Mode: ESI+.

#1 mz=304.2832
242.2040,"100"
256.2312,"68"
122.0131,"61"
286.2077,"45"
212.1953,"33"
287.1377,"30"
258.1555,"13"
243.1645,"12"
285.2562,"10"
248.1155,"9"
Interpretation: Ion formula probably C17H38NO3+. A better scan would help confirm this. Some main peaks are unassigned, so the spectrum may be mixed. Observed at 19.0 min.

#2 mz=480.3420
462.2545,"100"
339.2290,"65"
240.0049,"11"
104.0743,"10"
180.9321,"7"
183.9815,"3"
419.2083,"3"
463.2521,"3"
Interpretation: Ion formula C24H51NO6P+; adduct and structure open. A better scan would help confirm this. Observed at 19.1 min.

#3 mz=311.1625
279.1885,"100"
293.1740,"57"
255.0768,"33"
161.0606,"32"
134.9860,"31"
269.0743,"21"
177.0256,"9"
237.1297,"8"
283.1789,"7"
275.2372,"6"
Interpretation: Ion formula C20H23O3+; adduct and structure open. A better scan would help confirm this. Some main peaks are unassigned, so the spectrum may be mixed. Observed at 19.2 min.

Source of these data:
Sample origin: Homo sapiens
Acquired on: LTQ Orbitrap Velos
Preparation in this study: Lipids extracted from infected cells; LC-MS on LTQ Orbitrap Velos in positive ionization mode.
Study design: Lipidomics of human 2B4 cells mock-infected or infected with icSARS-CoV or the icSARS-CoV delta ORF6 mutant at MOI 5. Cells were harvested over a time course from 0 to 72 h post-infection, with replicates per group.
Strain: 2B4
Material: cells
Method: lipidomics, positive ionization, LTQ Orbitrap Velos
Time: 0 h post-infection
Treatment: icSARS-CoV infection
Dose: MOI 5
Dataset: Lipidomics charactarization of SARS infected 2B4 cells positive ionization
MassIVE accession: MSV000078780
